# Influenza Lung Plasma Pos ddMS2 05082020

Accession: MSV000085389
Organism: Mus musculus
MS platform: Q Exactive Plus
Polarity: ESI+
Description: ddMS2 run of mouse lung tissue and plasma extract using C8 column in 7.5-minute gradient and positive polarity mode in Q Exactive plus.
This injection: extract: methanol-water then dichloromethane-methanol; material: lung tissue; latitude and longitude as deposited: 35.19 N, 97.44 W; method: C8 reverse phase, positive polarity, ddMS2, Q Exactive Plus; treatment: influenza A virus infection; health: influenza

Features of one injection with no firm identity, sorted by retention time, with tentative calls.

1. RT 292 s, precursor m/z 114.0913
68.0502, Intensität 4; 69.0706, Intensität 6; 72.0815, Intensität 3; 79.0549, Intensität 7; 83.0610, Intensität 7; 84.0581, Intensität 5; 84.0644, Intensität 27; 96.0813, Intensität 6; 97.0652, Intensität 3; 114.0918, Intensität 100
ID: Ion formula C6H12NO+; adduct and structure open.

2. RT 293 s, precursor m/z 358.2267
86.0969, Intensität 3 <C5H12N+>; 105.8452, Intensität 2; 184.0736, Intensität 3; 193.1424, Intensität 3; 237.1399, Intensität 3 <C16H17N2+>; 238.2400, Intensität 2; 265.2729, Intensität 3; 342.1968, Intensität 24 <C23H24N3+ (CH4 lost)>; 343.2058, Intensität 5 <C23H25N3+•>; 358.2280, Intensität 100 <precursor>
ID: Tentatively CNc1ccc(C(=C2C=CC(=[N+](C)C)C=C2)c2ccc(N(C)C)cc2)cc1 (C24H28N3, [M]+). Confidence 0.66.
Ranked candidates for C24H28N3 [M]+: 66% CNc1ccc(C(=C2C=CC(=[N+](C)C)C=C2)c2ccc(N(C)C)cc2)cc1 | 34% none of these

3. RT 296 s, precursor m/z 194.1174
58.0660, Intensität 17 <C3H8N+>; 107.0498, Intensität 13 <C7H7O+ (C4H9NO lost)>; 135.0443, Intensität 83 <C8H7O2+ (C3H9N lost)>; 136.0873, Intensität 9; 149.0605, Intensität 5 <C9H9O2+ (C2H7N lost)>; 151.0977, Intensität 6; 151.9273, Intensität 4; 176.0703, Intensität 4; 177.1141, Intensität 4; 194.1179, Intensität 100 <precursor>
ID: C11H16NO2+; most likely C11H16NO2 as [M]+. No structure assigned. Confidence 0.85.
Ranked candidates for C11H16NO2 [M]+: 57% (4-carboxyphenyl)methyl-trimethylazanium, C[N+](C)(C)Cc1ccc(C(=O)O)cc1 | 6% (3-carboxyphenyl)methyl-trimethylazanium, C[N+](C)(C)Cc1cccc(C(=O)O)c1 | 37% none of these

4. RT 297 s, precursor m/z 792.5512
57.0708, Intensität 22 <C4H9+>; 67.0550, Intensität 27 <C5H7+>; 79.0550, Intensität 16 <C6H7+>; 81.0706, Intensität 17 <C6H9+>; 86.0971, Intensität 36 <C5H12N+>; 91.0549, Intensität 31 <C7H7+>; 95.0862, Intensität 18 <C7H11+>; 125.0003, Intensität 22 <C2H6O4P+>; 184.0738, Intensität 100 <C5H15NO4P+>; 651.5353, Intensität 82
ID: Tentative composition C45H79NO8P+. Likely class: Glycerophospholipids. Confidence 0.85.

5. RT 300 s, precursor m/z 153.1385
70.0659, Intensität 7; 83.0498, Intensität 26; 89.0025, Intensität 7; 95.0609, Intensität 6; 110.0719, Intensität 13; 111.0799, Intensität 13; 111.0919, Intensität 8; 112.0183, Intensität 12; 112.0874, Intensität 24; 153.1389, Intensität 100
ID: Tentative composition C9H17N2+. A better scan would help confirm this.

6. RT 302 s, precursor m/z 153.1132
70.0659, Intensität 26 <C4H8N+ (C3H5N3 lost)>; 83.0498, Intensität 100; 89.0026, Intensität 27; 93.0705, Intensität 26; 110.0717, Intensität 49 <C5H8N3+ (C2H5N lost)>; 111.0800, Intensität 36; 112.0183, Intensität 32; 112.0873, Intensität 74 <C5H10N3+ (C2H3N lost)>; 136.0872, Intensität 24 <C7H10N3+ (NH3 lost)>; 153.1136, Intensität 63 <precursor>
ID: Ion formula C7H13N4+; adduct and structure open. Confidence 0.94.

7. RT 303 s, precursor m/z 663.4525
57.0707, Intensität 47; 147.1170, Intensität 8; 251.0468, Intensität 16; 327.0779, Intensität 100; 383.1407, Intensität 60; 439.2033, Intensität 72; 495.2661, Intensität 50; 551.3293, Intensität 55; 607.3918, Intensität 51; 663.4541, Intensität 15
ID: Neutral losses: C4H8 to 607.3918. By mass alone: 147.1170 C11H15+, 57.0707 C4H9+. No formula scored well. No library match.

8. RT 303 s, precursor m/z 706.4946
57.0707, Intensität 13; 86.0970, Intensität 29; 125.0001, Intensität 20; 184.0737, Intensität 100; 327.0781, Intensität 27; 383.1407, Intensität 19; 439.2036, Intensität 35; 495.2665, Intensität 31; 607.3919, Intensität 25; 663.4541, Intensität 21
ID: By mass alone: 86.0970 C5H12N+, 57.0707 C4H9+. No formula scored well. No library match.

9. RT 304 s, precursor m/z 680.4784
57.0707, Intensität 45 <C4H9+>; 147.1172, Intensität 6 <C11H15+>; 251.0469, Intensität 16 <C12H12O4P+>; 327.0781, Intensität 100 <C18H16O4P+>; 383.1409, Intensität 48 <C22H24O4P+>; 439.2036, Intensität 83 <C26H32O4P+>; 495.2665, Intensität 74 <C30H40O4P+>; 551.3297, Intensität 28 <C34H48O4P+>; 607.3919, Intensität 59 <C38H56O4P+ (C4H11N lost)>; 663.4544, Intensität 44 <C42H64O4P+ (NH3 lost)>
ID: Likely Tris(2,4-di-tert-butylphenyl)phosphate, CC(C)(C)c1ccc(OP(=O)(Oc2ccc(C(C)(C)C)cc2C(C)(C)C)Oc2ccc(C(C)(C)C)cc2C(C)(C)C)c(C(C)(C)C)c1 (C42H63O4P, [M+NH4]+). Likely class: Organic phosphoric acids and derivatives. Confidence 0.71.
Ranked candidates for C42H63O4P [M+NH4]+: 71% Tris(2,4-di-tert-butylphenyl)phosphate, CC(C)(C)c1ccc(OP(=O)(Oc2ccc(C(C)(C)C)cc2C(C)(C)C)Oc2ccc(C(C)(C)C)cc2C(C)(C)C)c(C(C)(C)C)c1 | 29% none of these

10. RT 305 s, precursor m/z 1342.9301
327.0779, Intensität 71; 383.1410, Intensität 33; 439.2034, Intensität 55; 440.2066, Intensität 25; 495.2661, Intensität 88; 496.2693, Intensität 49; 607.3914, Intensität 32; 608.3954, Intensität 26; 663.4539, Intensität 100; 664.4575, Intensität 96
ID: Tentative composition C84H130NO8P2+. Another ion of the same compound would help confirm this.

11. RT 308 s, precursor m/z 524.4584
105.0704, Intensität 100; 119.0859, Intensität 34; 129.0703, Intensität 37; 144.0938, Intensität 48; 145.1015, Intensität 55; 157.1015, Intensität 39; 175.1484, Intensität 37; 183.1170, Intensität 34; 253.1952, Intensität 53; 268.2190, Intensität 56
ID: By mass alone: 157.1015 C12H13+, 145.1015 C11H13+, 129.0703 C10H9+, 119.0859 C9H11+, 105.0704 C8H9+. Tentative formulas, best first: C32H63NO2P+, score 0.11. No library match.

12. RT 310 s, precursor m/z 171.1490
55.0551, Intensität 15 <C4H7+>; 72.0451, Intensität 78 <C3H6NO+ (C6H13N lost)>; 83.0862, Intensität 20 <C6H11+ (C3H8N2O lost)>; 84.0451, Intensität 6 <C4H6NO+ (C5H13N lost)>; 89.0715, Intensität 69 <C3H9N2O+ (C6H10 lost)>; 93.0580, Intensität 4; 94.0613, Intensität 4; 130.0505, Intensität 5; 130.1596, Intensität 5; 171.1494, Intensität 100 <precursor>
ID: C9H19N2O+; most likely C9H18N2O as [M+H]+. No structure assigned. Confidence 0.88.
Ranked candidates for C9H18N2O [M+H]+: 27% 3-Cyclohexyl-1,1-dimethylurea, CN(C)C(=O)NC1CCCCC1 | 73% none of these

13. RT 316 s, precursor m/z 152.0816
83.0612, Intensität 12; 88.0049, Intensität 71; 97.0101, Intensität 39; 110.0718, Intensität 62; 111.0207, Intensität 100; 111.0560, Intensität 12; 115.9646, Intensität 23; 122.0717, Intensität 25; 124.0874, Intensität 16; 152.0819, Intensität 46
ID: Ion formula C7H10N3O+; adduct and structure open. A better scan would help confirm this.

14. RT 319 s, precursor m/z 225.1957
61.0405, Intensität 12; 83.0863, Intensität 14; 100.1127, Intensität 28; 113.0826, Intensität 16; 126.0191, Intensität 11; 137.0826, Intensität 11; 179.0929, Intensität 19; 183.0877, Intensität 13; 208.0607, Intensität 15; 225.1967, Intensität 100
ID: Best structure, with high confidence: Dicyclohexylurea, O=C(NC1CCCCC1)NC1CCCCC1 (C13H24N2O, [M+H]+).

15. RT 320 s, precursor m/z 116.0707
59.9911, Intensität 4; 60.0452, Intensität 33 <C2H6NO+ (C3H4O lost)>; 70.0659, Intensität 100 <C4H8N+ pyrrolinium (proline/pyrrolidine immonium)>; 74.0609, Intensität 4; 88.0222, Intensität 4; 88.0762, Intensität 4 <C4H10NO+ (CO lost)>; 116.0711, Intensität 19 <precursor>
ID: Likely Proline, O=C(O)C1CCCN1 (C5H9NO2, [M+H]+). Confidence 0.85.
Ranked candidates for C5H9NO2 [M+H]+: 85% Proline, O=C(O)C1CCCN1 | 15% none of these

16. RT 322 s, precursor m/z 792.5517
57.0707, Intensität 25 <C4H9+>; 67.0550, Intensität 28 <C5H7+>; 81.0706, Intensität 23 <C6H9+>; 86.0970, Intensität 26 <C5H12N+>; 91.0547, Intensität 28 <C7H7+>; 95.0863, Intensität 17 <C7H11+>; 125.0000, Intensität 17 <C2H6O4P+>; 130.1594, Intensität 30 <C8H20N+>; 184.0737, Intensität 71 <C5H15NO4P+>; 651.5352, Intensität 100
ID: Tentative composition C45H79NO8P+. Likely class: Glycerophospholipids. Confidence 0.85.

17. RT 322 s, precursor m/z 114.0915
55.0380, Intensität 3; 68.0503, Intensität 4 <C4H6N+ (C2H6O lost)>; 69.0706, Intensität 6 <C5H9+ (CH3NO lost)>; 72.0816, Intensität 3 <C4H10N+ (C2H2O lost)>; 79.0549, Intensität 8 <C6H7+ (H2O + NH3 lost)>; 83.0609, Intensität 7; 84.0583, Intensität 3; 84.0643, Intensität 25; 96.0814, Intensität 6 <C6H10N+ (H2O lost)>; 114.0918, Intensität 100 <precursor>
ID: Ion formula C6H12NO+; adduct and structure open. Confidence 1.00.

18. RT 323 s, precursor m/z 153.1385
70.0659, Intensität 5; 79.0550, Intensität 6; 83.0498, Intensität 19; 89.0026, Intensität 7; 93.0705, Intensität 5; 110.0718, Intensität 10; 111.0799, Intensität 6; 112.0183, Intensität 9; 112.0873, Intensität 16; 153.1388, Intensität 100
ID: Tentative composition C9H17N2+. A better scan would help confirm this.

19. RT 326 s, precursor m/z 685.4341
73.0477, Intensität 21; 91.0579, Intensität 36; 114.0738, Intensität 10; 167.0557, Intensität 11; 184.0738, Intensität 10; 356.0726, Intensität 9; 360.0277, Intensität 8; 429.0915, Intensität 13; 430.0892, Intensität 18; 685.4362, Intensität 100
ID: Ion formula C42H63NaO4P+; adduct and structure open. Another ion of the same compound would help confirm this.

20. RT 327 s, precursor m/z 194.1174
58.0659, Intensität 23 <C3H8N+>; 93.0703, Intensität 2; 107.0494, Intensität 16 <C7H7O+ (C4H9NO lost)>; 135.0443, Intensität 75 <C8H7O2+ (C3H9N lost)>; 136.0872, Intensität 6; 149.0597, Intensität 4 <C9H9O2+ (C2H7N lost)>; 151.0974, Intensität 3; 152.0819, Intensität 4; 194.1177, Intensität 100 <precursor>
ID: C11H16NO2+; most likely C11H16NO2 as [M]+. No structure assigned. Confidence 0.87.
Ranked candidates for C11H16NO2 [M]+: 57% (4-carboxyphenyl)methyl-trimethylazanium, C[N+](C)(C)Cc1ccc(C(=O)O)cc1 | 6% (3-carboxyphenyl)methyl-trimethylazanium, C[N+](C)(C)Cc1cccc(C(=O)O)c1 | 37% none of these

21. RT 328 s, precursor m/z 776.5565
67.0550, Intensität 39 <C5H7+>; 79.0550, Intensität 26 <C6H7+>; 81.0706, Intensität 28 <C6H9+>; 91.0549, Intensität 36 <C7H7+>; 93.0705, Intensität 22 <C7H9+>; 95.0861, Intensität 19 <C7H11+>; 105.0705, Intensität 19 <C8H9+>; 184.0738, Intensität 43 <C5H15NO4P+>; 385.2740, Intensität 100; 392.2929, Intensität 30 <C20H43NO4P+>
ID: Tentative composition C45H79NO7P+. Likely class: Glycerophospholipids. Confidence 0.85.

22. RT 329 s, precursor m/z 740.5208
57.0707, Intensität 40 <C4H9+>; 67.0550, Intensität 38 <C5H7+>; 81.0706, Intensität 34 <C6H9+>; 86.0970, Intensität 48 <C5H12N+>; 91.0548, Intensität 28 <C7H7+>; 95.0861, Intensität 42 <C7H11+>; 146.9820, Intensität 38; 313.2741, Intensität 33 <C19H37O3+>; 599.5031, Intensität 100; 681.4829, Intensität 36
ID: Tentative composition C41H75NO8P+. Likely class: Glycerophospholipids. Confidence 0.84.

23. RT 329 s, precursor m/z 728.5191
57.0707, Intensität 35 <C4H9+>; 67.0550, Intensität 42 <C5H7+>; 69.0706, Intensität 35 <C5H9+>; 81.0705, Intensität 49 <C6H9+>; 86.0970, Intensität 78 <C5H12N+>; 95.0861, Intensität 53 <C7H11+>; 146.9820, Intensität 100 <C2H5NaO4P+>; 339.2896, Intensität 47; 545.4532, Intensität 32; 728.5176, Intensität 35 <precursor>
ID: C38H76NNaO8P+; most likely C38H76NO8P as [M+Na]+. No structure assigned. Likely class: Glycerophospholipids. Confidence 0.78.

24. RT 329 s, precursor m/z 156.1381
58.0660, Intensität 100 <C3H8N+ (C6H10O lost)>; 69.0455, Intensität 5; 72.0815, Intensität 4 <C4H10N+ (C5H8O lost)>; 83.0497, Intensität 7 <C5H7O+ (C4H11N lost)>; 98.0481, Intensität 8; 110.0719, Intensität 5; 139.0742, Intensität 5; 156.1386, Intensität 26 <precursor>
ID: Likely Triacetonamine, CC1(C)CC(=O)CC(C)(C)N1 (C9H17NO, [M+H]+). Likely class: Piperidines. Confidence 0.86.
Ranked candidates for C9H17NO [M+H]+: 86% Triacetonamine, CC1(C)CC(=O)CC(C)(C)N1 | 14% none of these

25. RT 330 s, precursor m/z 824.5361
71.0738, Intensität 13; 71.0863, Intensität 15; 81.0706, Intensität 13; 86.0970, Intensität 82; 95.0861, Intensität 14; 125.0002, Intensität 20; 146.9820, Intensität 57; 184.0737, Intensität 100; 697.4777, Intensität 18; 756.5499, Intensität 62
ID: By mass alone: 95.0861 C7H11+, 86.0970 C5H12N+, 81.0706 C6H9+, 71.0863 C5H11+. No formula scored well. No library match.

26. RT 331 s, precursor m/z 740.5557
57.0707, Intensität 50 <C4H9+>; 67.0550, Intensität 48 <C5H7+>; 71.0863, Intensität 34 <C5H11+>; 81.0705, Intensität 47 <C6H9+>; 86.0970, Intensität 76 <C5H12N+>; 95.0861, Intensität 47 <C7H11+>; 146.9819, Intensität 74 <C2H5NaO4P+>; 599.5035, Intensität 100; 681.4816, Intensität 65; 740.5555, Intensität 42 <precursor>
ID: C40H80NNaO7P+; most likely C40H80NO7P as [M+Na]+. No structure assigned. Likely class: Glycerophospholipids. Confidence 0.86.

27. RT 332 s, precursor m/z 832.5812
67.0549, Intensität 18 <C5H7+>; 71.0737, Intensität 18; 81.0704, Intensität 18 <C6H9+>; 86.0970, Intensität 100 <C5H12N+>; 91.0549, Intensität 22 <C7H7+>; 146.9820, Intensität 75 <C2H5NaO4P+>; 184.0736, Intensität 65; 649.5152, Intensität 62; 773.5057, Intensität 43; 832.5798, Intensität 30 <precursor>
ID: Tentative composition C46H84NNaO8P+. Likely class: Glycerophospholipids. Confidence 0.57.

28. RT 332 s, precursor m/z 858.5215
67.0550, Intensität 10 <C5H7+>; 79.0549, Intensität 7 <C6H7+>; 86.0971, Intensität 9 <C5H12N+>; 91.0549, Intensität 11 <C7H7+>; 120.9665, Intensität 35; 207.9984, Intensität 100 <C3H8NNaO6P+>; 651.5357, Intensität 11; 673.5146, Intensität 25; 771.4915, Intensität 7; 858.5151, Intensität 8
ID: A weak lead: PS 40:6, C46H78NO10P, [M+Na]+. Another ion of the same compound would help confirm this. Confidence 0.67.

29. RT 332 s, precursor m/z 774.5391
67.0550, Intensität 13 <C5H7+>; 81.0705, Intensität 12 <C6H9+>; 86.0970, Intensität 29 <C5H12N+>; 91.0548, Intensität 11 <C7H7+>; 95.0861, Intensität 11 <C7H11+>; 120.9665, Intensität 18; 125.0001, Intensität 20 <C2H6O4P+>; 164.0086, Intensität 17; 184.0737, Intensität 100 <C5H15NO4P+>; 385.2742, Intensität 19
ID: C45H77NO7P+; most likely C45H76NO7P as [M+H]+. No structure assigned. Likely class: Glycerophospholipids. A better scan would help confirm this. Confidence 0.79.

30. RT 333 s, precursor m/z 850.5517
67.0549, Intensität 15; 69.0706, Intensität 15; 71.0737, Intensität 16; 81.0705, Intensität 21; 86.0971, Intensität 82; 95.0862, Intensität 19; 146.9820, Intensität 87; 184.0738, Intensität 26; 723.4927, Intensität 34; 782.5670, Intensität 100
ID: By mass alone: 95.0862 C7H11+, 86.0971 C5H12N+, 81.0705 C6H9+, 69.0706 C5H9+, 67.0549 C5H7+. No formula scored well. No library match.
